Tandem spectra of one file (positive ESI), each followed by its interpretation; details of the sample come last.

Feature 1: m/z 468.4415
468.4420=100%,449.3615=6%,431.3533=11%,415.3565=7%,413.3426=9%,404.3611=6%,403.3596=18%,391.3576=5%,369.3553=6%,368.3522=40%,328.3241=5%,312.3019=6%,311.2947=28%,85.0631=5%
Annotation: Ion formula probably C29H58NO3+. Retention time: 9.7 min.
Fragment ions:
m/z 311.2947 C20H39O2+
m/z 368.3522 C23H46NO2+
m/z 391.3576 C26H47O2+
m/z 468.4420 C29H58NO3+ (precursor)

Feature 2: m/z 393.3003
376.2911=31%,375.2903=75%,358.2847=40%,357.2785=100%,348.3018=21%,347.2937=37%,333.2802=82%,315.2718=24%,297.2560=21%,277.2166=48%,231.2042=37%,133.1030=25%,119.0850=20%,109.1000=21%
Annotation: Composition C24H41O4+; not identified further. Retention time: 9.7 min.

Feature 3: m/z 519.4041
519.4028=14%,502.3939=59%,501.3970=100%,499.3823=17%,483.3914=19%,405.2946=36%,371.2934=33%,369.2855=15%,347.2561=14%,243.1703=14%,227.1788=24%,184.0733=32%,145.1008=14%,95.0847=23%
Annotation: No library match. No confident formula. Small ions: 145.1008 C11H13+. Retention time: 9.7 min.

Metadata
Species: Homo sapiens
Acquired on: maXis 4G
Study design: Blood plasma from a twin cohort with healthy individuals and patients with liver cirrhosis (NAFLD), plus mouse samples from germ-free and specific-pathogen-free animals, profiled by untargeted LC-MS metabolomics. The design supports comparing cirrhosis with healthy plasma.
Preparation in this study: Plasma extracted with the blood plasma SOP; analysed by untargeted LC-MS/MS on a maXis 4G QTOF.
Material: blood plasma
Clinical group: healthy
Dataset: Nobel twin study blood plasma
